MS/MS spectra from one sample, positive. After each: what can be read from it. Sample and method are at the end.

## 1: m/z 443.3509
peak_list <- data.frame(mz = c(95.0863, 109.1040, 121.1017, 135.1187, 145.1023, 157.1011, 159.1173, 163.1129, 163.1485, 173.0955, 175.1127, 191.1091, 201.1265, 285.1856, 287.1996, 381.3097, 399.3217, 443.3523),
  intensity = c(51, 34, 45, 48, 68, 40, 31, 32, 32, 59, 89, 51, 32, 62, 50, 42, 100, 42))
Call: The ion is C29H47O3+. It comes off at 5.7 min.
Fragment ions: 95.0863 C7H11+; 121.1017 C9H13+; 145.1023 C11H13+; 157.1011 C12H13+; 159.1173 C12H15+; 163.1129 C11H15O+; 163.1485 C12H19+; 173.0955 C12H13O+; 175.1127 C12H15O+; 285.1856 C19H25O2+; 287.1996 C19H27O2+; 443.3523 precursor

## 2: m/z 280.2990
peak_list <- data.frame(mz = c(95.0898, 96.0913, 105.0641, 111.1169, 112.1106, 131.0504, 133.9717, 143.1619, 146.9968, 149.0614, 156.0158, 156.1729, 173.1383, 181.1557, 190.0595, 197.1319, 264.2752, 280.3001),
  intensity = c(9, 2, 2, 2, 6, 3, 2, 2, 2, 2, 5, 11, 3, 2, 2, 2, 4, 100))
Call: Tentative composition C19H38N+. A better scan would help confirm this. It comes off at 5.7 min.

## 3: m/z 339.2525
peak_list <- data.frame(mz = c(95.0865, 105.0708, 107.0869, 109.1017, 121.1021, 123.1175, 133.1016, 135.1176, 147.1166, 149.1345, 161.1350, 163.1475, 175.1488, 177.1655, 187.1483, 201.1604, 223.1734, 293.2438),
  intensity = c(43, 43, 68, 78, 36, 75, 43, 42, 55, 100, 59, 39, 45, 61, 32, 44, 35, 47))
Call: C20H35O4+; most likely C20H34O4 as [M+H]+. No structure assigned. It comes off at 5.7 min.
Fragment ions: 95.0865 C7H11+; 105.0708 C8H9+; 109.1017 C8H13+; 121.1021 C9H13+; 123.1175 C9H15+; 133.1016 C10H13+; 135.1176 C10H15+; 147.1166 C11H15+; 163.1475 C12H19+; 175.1488 C13H19+

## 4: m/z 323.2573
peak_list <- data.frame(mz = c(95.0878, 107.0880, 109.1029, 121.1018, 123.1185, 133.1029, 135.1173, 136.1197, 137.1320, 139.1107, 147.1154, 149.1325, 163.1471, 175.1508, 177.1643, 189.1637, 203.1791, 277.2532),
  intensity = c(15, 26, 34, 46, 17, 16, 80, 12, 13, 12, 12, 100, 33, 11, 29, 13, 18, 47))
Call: [M+H]+ of C20H34O3, probably Imbricatolic Acid, C=C1CCC2C(C)(C(=O)O)CCCC2(C)C1CCC(C)CCO. It comes off at 5.8 min.
Fragment ions: 121.1018 C9H13+; 135.1173 C10H15+; 137.1320 C10H17+; 149.1325 C11H17+; 177.1643 C13H21+; 189.1637 C14H21+; 203.1791 C15H23+; 277.2532 C19H33O+ (CH2O2 lost)
Ranked candidates for C20H34O3 [M+H]+: Imbricatolic Acid, C=C1CCC2C(C)(C(=O)O)CCCC2(C)C1CCC(C)CCO: 0.81; CC1=CCC2C(C)(C)CCCC2(C(=O)O)C1CCC(C)CCO: 0.04; not listed: 0.15

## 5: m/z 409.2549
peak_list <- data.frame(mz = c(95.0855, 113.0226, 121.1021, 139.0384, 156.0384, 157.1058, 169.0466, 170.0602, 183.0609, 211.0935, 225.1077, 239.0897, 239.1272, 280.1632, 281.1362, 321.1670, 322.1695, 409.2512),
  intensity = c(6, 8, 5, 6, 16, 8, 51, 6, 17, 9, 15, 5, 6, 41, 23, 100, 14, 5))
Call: Small ions: 113.0226 C5H5O3+, 95.0855 C7H11+. Formula: undetermined. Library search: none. It comes off at 5.8 min.

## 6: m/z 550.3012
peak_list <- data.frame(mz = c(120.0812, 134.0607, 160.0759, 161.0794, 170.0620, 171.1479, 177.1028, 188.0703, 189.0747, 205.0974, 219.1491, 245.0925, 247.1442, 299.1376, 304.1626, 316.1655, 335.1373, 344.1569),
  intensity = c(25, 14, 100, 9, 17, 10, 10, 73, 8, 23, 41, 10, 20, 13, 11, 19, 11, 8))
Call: C30H40N5O5+; most likely C30H39N5O5 as [M+H]+. No structure assigned. It comes off at 5.8 min.
Fragment ions: 120.0812 C8H10N+; 134.0607 C8H8NO+; 160.0759 C10H10NO+; 177.1028 C10H13N2O+; 188.0703 C11H10NO2+; 205.0974 C11H13N2O2+; 219.1491 C13H19N2O+; 245.0925 C13H13N2O3+; 247.1442 C14H19N2O2+; 299.1376 C15H17N5O2+•; 304.1626 C11H22N5O5+; 316.1655 C17H22N3O3+; 335.1373 C15H19N4O5+

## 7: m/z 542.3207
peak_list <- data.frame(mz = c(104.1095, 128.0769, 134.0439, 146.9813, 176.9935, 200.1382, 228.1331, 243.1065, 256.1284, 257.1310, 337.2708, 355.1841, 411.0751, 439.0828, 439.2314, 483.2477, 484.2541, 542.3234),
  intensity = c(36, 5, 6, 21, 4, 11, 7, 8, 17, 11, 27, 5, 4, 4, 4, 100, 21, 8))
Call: A weak lead: LPC 18:2, C26H50NO7P, [M+Na]+. It comes off at 5.8 min.
Fragment ions: 146.9813 C2H5NaO4P+; 176.9935 C3H7NaO5P+; 337.2708 C19H38NaO3+; 483.2477 C23H41NaO7P+ (C3H9N lost); 542.3234 precursor

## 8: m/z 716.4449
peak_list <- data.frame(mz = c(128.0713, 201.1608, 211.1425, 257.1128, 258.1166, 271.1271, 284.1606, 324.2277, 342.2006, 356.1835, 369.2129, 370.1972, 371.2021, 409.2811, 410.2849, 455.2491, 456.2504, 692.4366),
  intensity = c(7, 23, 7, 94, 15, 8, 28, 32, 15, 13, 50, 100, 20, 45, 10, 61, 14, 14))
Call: Small ions: 128.0713 C6H10NO2+. Formula: undetermined. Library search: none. It comes off at 6.0 min.

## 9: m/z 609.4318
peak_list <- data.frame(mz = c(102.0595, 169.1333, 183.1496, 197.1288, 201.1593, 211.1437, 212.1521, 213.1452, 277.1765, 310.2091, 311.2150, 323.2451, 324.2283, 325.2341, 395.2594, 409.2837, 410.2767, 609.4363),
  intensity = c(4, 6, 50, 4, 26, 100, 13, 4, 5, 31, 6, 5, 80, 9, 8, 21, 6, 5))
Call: C31H57N6O6+; most likely C31H56N6O6 as [M+H]+. No structure assigned. It comes off at 6.0 min.
Fragment ions: 169.1333 C9H17N2O+; 183.1496 C10H19N2O+; 201.1593 C10H21N2O2+; 211.1437 C11H19N2O2+; 310.2091 C11H28N5O5+; 324.2283 C17H30N3O3+; 410.2767 C20H36N5O4+; 609.4363 precursor
Ranked candidates for C31H56N6O6 [M+H]+: CCC(C)C(NC(=O)C1CCCN1)C(=O)NC(CC(C)C)C(=O)NC(C)(C)C(=O)N1CCCC1C(=O)NC(CO)C(C)C: 0.12; not listed: 0.88

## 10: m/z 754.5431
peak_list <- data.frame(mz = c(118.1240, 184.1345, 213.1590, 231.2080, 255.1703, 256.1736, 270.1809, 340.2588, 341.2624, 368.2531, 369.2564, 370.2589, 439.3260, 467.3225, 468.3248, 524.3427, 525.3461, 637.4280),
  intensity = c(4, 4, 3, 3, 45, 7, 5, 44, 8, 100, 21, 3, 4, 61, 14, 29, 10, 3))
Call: [M+H]+ of C38H71N7O8; a weak lead is Hypocrin NPDG C, CCCCCCCC(=O)NC(C)(C)C(=O)NCC(=O)NC(CC(C)C)C(=O)NC(C)(C)C(=O)NCC(=O)NC(C(=O)NC(CO)CC(C)C)C(C)CC or something close to it. Class: Polypeptides. It comes off at 6.0 min.
Fragment ions: 255.1703 C13H23N2O3+; 270.1809 C13H24N3O3+; 467.3225 C24H43N4O5+

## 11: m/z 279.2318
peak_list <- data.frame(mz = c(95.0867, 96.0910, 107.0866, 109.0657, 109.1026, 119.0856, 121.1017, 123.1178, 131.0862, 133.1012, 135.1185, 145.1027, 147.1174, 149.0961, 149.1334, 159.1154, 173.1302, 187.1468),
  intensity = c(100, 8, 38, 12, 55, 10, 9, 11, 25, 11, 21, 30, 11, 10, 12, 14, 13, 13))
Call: The ion is C18H31O2+. A better scan would help confirm this. It comes off at 6.0 min.

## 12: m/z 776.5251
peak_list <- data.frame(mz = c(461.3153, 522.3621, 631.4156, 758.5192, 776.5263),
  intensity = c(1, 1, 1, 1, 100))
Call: [M+Na]+ of C38H71N7O8; a weak lead is Hypocrin NPDG C, CCCCCCCC(=O)NC(C)(C)C(=O)NCC(=O)NC(CC(C)C)C(=O)NC(C)(C)C(=O)NCC(=O)NC(C(=O)NC(CO)CC(C)C)C(C)CC or something close to it. Class: Polypeptides. Another ion of the same compound would help confirm this. It comes off at 6.1 min.
Fragment ions: 758.5192 C38H69N7NaO7+ (H2O lost); 776.5263 precursor

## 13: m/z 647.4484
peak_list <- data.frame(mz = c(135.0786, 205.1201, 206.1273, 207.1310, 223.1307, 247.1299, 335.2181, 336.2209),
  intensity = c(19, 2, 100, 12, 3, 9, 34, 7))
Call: Tentative composition C36H64NaO8+. It comes off at 6.1 min.
Fragment ions: 135.0786 C7H12NaO+; 247.1299 C13H20NaO3+; 335.2181 C18H32NaO4+

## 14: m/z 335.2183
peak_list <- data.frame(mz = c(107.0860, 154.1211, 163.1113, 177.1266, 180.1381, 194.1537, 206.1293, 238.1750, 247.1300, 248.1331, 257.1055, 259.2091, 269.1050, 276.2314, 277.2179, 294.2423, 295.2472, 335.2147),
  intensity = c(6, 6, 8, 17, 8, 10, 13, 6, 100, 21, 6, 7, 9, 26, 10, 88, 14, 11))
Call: A weak lead: FA 18:2;O2, C18H32O4, [M+Na]+. It comes off at 6.1 min.

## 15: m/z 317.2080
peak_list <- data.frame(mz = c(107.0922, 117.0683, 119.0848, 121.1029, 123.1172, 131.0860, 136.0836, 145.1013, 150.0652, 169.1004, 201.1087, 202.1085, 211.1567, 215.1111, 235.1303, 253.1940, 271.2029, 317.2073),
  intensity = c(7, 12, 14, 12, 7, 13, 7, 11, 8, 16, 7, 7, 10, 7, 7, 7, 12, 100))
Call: Tentative composition C18H30NaO3+. It comes off at 6.2 min.

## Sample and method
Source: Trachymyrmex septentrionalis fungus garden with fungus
Mass spectrometer: maXis
Strain: JKS1884
Method: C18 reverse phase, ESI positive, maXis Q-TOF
Material: fungus garden
Extract: dichloromethane-methanol 2:1
Project: 3D Trachymyrmex septentrionalis fungus garden colonized with JKS1884 - deconstruction
